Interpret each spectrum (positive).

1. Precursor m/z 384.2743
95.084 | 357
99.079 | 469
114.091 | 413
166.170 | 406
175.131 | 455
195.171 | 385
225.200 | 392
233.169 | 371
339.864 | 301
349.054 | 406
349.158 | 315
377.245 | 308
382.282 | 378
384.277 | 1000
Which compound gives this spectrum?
Best ion formula, uncertain: C21H38NO5+. A better scan would help confirm this. Much of the strong signal is not assigned to this ion. Elutes at 4.4 min.

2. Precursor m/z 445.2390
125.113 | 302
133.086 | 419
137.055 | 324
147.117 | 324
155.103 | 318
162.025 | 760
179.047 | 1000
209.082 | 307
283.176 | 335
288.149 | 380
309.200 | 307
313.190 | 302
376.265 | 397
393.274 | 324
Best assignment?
Likely formula C21H36N2O6S ([M+H]+, ion C21H37N2O6S+). A better scan would help confirm this. (p = 0.73). Elutes at 4.0 min.
Assigned peaks: 137.055 C3H9N2O4+; 147.117 C11H15+; 179.047 C5H11N2O3S+; 313.190 C19H25N2O2+

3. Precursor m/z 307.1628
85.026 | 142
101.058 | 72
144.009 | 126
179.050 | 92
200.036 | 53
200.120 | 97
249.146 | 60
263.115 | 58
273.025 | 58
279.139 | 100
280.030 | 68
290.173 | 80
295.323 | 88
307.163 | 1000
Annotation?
The ion is C14H24N2NaO4+. This ion alone may not settle the call. Elutes at 3.7 min.

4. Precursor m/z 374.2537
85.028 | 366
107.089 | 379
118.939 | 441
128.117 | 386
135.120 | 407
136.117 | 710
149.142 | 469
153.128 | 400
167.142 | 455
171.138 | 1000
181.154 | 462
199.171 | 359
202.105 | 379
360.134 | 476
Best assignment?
Fragments with one fitting formula: 85.028 C4H5O2+. No formula scored well. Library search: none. Elutes at 3.4 min.

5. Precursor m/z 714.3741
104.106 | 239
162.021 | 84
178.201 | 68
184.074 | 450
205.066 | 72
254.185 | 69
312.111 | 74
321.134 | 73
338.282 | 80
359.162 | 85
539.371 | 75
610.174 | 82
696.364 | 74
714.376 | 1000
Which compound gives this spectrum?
Mass differences fit H2O to 696.364. Fragments with one fitting formula: 104.106 C5H14NO+. Ranked ion formulas (unconfirmed): C41H52N3O8+, score 0.09. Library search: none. Elutes at 3.9 min.

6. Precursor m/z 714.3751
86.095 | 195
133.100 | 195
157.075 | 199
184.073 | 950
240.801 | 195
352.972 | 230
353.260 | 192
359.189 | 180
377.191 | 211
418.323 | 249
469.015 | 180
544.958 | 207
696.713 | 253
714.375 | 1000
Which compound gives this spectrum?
Fragments with one fitting formula: 86.095 C5H12N+. No formula scored well. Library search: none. Elutes at 3.9 min.

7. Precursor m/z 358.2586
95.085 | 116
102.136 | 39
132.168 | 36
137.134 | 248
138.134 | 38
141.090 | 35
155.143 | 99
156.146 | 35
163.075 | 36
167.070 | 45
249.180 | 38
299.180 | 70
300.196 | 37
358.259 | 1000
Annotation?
Fragments with one fitting formula: 137.134 C10H17+. Ranked ion formulas (unconfirmed): C19H36NO5+, score 0.24. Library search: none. Elutes at 4.2 min.

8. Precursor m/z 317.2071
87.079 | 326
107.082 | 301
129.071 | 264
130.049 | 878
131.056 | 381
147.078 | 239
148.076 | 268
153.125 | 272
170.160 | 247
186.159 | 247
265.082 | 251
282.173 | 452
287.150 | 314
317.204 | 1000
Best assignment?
Best ion formula, uncertain: C15H29N2O5+. A better scan would help confirm this. Elutes at 3.7 min.

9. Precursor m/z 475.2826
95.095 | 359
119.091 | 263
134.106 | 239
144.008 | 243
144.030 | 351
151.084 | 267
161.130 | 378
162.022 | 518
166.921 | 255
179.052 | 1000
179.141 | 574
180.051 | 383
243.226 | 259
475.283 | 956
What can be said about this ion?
Likely formula C23H42N2O6S ([M+H]+, ion C23H43N2O6S+). Likely class: Carboxylic acids and derivatives. A better scan would help confirm this. (p = 0.76). Elutes at 4.3 min.
Assigned peaks: 144.030 C5H6NO4+; 162.022 C5H8NO3S+; 179.052 C10H11OS+; 180.051 C5H10NO6+; 475.283 precursor

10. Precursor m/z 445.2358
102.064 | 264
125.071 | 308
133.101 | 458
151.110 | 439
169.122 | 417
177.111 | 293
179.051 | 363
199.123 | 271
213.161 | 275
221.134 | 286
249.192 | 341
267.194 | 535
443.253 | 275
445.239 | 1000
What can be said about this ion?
Likely formula C21H36N2O6S ([M+H]+, ion C21H37N2O6S+). A better scan would help confirm this. (p = 0.73). Elutes at 4.0 min.
Assigned peaks: 125.071 C6H9N2O+; 133.101 C10H13+; 151.110 C10H15O+; 169.122 C10H17O2+; 179.051 C10H11OS+; 199.123 C13H15N2+; 213.161 C11H21N2O2+; 221.134 C14H21S+; 445.239 precursor

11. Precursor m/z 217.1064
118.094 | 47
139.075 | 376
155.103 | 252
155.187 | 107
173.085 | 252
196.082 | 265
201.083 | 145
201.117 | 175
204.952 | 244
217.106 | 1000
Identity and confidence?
Best ion formula, uncertain: C10H17O5+. This ion alone may not settle the call. Elutes at 3.7 min.

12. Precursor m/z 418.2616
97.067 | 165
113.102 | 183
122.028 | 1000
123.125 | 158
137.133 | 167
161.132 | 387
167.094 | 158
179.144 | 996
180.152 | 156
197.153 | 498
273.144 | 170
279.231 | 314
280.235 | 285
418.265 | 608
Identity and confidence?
Likely formula C21H39NO5S ([M+H]+, ion C21H40NO5S+). A better scan would help confirm this. (p = 0.88). Elutes at 4.4 min.
Assigned peaks: 122.028 C3H8NO2S+; 137.133 C10H17+; 161.132 C12H17+; 179.144 C12H19O+; 197.153 C12H21O2+; 279.231 C18H31O2+; 418.265 precursor

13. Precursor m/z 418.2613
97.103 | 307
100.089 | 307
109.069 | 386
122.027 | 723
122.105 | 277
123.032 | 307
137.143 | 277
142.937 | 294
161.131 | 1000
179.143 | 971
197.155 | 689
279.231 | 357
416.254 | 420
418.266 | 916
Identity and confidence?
No formula scored well. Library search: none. Elutes at 4.3 min.

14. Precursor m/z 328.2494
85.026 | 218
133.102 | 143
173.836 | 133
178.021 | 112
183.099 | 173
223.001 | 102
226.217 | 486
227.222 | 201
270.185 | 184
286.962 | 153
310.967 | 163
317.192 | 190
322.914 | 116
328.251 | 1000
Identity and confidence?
Best ion formula, uncertain: C18H34NO4+. A better scan would help confirm this. Elutes at 4.5 min.

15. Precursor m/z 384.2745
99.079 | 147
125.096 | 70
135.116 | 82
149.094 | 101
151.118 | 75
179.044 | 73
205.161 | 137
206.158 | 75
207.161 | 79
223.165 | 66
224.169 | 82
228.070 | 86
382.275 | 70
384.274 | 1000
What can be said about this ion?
Best ion formula, uncertain: C21H38NO5+. A better scan would help confirm this. Elutes at 4.4 min.

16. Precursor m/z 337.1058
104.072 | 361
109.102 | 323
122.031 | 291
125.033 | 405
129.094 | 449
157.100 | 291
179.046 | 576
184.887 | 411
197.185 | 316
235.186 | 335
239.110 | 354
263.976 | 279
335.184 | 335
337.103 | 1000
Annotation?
Best ion formula, uncertain: C18H18NaO5+. This ion alone may not settle the call. Much of the strong signal is not assigned to this ion. Elutes at 3.5 min.

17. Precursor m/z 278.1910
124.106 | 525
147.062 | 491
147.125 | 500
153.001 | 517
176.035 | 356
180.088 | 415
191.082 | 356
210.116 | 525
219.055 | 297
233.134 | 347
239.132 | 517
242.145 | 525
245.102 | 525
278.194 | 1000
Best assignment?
Mass differences fit C2H7N to 233.134. No formula scored well. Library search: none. Elutes at 4.4 min.

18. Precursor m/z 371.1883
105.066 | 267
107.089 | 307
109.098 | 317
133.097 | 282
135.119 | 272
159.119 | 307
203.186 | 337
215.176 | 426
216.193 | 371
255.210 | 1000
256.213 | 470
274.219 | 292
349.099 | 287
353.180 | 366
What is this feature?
The ion is C19H31O5S+. Much of the strong signal is not assigned to this ion. Elutes at 4.4 min.

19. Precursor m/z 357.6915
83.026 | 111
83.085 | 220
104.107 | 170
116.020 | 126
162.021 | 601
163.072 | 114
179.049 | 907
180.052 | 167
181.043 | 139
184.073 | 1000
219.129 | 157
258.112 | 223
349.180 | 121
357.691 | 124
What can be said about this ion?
Fragments with one fitting formula: 104.107 C5H14NO+, 83.085 C6H11+. No formula scored well. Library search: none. Elutes at 3.9 min.

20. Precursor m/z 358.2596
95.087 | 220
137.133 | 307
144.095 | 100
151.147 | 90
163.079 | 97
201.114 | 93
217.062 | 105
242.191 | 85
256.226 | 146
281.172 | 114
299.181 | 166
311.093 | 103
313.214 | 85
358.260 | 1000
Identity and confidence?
Fragments with one fitting formula: 137.133 C10H17+, 95.087 C7H11+. No formula scored well. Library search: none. Elutes at 4.3 min.

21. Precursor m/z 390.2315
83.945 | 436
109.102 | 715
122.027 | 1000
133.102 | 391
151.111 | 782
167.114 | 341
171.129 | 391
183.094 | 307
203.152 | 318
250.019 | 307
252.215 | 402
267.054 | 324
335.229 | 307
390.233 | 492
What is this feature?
Best ion formula, uncertain: C19H36NO5S+. A better scan would help confirm this. Much of the strong signal is not assigned to this ion. Elutes at 3.9 min.

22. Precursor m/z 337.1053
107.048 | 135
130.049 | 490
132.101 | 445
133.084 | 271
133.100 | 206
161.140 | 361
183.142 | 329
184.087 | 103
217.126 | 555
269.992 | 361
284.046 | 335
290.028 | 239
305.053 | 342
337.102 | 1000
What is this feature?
Best ion formula, uncertain: C18H18NaO5+. This ion alone may not settle the call. Much of the strong signal is not assigned to this ion. Elutes at 3.6 min.

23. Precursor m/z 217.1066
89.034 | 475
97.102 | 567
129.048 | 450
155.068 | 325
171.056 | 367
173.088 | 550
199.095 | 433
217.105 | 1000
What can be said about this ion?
Best ion formula, uncertain: C10H17O5+. This ion alone may not settle the call. Elutes at 4.1 min.

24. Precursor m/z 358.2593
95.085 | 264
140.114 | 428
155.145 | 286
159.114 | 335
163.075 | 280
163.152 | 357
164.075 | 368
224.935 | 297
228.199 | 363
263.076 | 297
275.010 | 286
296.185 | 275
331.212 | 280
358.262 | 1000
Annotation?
Best ion formula, uncertain: C19H36NO5+. The call may need more than this one scan. Much of the strong signal is not assigned to this ion. Elutes at 4.3 min.

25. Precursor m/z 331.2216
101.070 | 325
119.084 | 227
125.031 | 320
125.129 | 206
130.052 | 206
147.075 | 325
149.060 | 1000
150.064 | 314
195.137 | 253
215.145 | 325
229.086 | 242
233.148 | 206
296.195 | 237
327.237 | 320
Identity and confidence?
Likely formula C16H30N2O5 ([M+H]+, ion C16H31N2O5+). A better scan would help confirm this. (p = 0.79). Elutes at 4.1 min.
Assigned peaks: 101.070 C4H9N2O+; 119.084 C9H11+; 147.075 C5H11N2O3+; 149.060 C9H9O2+; 195.137 C12H19O2+; 233.148 C10H21N2O4+ (loss of C6H10O)

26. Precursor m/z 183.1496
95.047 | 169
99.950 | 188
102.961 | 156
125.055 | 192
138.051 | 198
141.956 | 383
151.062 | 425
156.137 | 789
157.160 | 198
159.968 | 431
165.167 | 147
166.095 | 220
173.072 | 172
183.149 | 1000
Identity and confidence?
The ion is C10H19N2O+. A better scan would help confirm this. Much of the strong signal is not assigned to this ion. Elutes at 3.4 min.

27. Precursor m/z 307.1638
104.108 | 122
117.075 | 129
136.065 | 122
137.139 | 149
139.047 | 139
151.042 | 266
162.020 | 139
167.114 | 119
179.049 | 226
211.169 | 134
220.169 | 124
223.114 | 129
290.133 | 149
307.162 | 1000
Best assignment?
The ion is C14H24N2NaO4+. This ion alone may not settle the call. Elutes at 3.7 min.

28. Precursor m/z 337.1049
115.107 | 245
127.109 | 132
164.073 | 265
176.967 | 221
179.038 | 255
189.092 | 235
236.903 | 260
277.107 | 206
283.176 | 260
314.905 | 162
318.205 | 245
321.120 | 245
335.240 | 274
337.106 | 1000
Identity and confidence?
Best ion formula, uncertain: C18H18NaO5+. This ion alone may not settle the call. Much of the strong signal is not assigned to this ion. Elutes at 4.4 min.

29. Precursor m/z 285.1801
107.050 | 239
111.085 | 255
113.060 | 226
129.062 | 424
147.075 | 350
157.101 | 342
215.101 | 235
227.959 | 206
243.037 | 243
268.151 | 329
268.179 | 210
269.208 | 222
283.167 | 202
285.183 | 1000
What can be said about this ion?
The ion is C14H25N2O4+. A better scan would help confirm this. Elutes at 3.7 min.

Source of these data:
Species: Homo sapiens
Acquired on: maXis
Method: C18 positive ESI, maXis Q-TOF
Material: skin swab, Armpit
Clinical group: healthy
Time: week 0.5
Treatment: personal products before study
Title: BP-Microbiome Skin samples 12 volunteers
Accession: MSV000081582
